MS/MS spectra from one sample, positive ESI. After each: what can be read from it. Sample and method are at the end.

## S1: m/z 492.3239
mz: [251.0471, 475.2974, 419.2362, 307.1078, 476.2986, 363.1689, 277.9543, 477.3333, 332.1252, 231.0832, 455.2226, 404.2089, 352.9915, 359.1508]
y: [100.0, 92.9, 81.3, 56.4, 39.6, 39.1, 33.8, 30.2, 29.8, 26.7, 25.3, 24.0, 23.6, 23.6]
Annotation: Best ion formula, uncertain: C28H47NO4P+. Another ion of the same compound would help confirm this. RT 7.5 min.

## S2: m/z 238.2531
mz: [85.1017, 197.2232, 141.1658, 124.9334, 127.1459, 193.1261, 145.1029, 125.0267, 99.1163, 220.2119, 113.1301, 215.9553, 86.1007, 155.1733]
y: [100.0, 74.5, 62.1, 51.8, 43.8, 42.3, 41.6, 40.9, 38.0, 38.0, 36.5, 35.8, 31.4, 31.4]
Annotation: Best ion formula, uncertain: C16H32N+. A better scan would help confirm this. Some main peaks are unassigned, so the spectrum may be mixed. RT 7.4 min.

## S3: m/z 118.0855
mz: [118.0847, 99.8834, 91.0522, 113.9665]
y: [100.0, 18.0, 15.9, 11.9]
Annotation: Best ion formula, uncertain: C5H12NO2+. RT 7.0 min.

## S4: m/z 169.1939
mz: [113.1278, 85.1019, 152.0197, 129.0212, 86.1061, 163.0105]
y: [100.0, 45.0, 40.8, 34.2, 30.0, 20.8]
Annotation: Best ion formula, uncertain: C12H25+. A better scan would help confirm this. Some main peaks are unassigned, so the spectrum may be mixed. RT 6.7 min.

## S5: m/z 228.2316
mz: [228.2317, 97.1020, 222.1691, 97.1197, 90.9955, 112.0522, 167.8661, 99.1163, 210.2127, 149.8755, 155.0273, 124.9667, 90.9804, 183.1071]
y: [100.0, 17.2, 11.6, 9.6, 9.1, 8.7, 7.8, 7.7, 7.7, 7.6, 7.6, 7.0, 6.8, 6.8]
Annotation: Best ion formula, uncertain: C14H30NO+. RT 7.4 min.

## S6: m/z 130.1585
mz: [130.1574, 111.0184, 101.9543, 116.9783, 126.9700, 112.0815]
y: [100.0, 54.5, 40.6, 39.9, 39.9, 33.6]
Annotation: Best ion formula, uncertain: C8H20N+. Some main peaks are unassigned, so the spectrum may be mixed. RT 7.0 min.

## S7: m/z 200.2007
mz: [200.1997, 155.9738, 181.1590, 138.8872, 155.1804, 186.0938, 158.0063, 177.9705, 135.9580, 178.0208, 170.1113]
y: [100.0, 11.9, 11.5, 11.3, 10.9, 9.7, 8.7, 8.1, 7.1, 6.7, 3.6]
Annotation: Best ion formula, uncertain: C12H26NO+. RT 6.7 min.

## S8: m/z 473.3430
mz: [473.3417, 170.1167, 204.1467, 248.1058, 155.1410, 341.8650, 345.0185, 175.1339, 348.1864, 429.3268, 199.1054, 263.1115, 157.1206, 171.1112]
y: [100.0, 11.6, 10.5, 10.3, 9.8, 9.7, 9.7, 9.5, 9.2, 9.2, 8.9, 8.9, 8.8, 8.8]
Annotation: The ion is C24H50NaO7+. Another ion of the same compound would help confirm this. RT 6.8 min.

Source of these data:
Organism or sample type: Homo sapiens
MS platform: maXis
Preparation in this study: Moist swabs (50% ethanol) extracted in ethanol-water 1:1; reverse phase C18 LC, positive electrospray on a maXis Impact HD QTOF; amitriptyline as internal standard.
Sample: method: C18 reverse phase, ESI positive, maXis Impact HD; extract: ethanol-water (1:1); material: skin swab, pinky finger
Dataset: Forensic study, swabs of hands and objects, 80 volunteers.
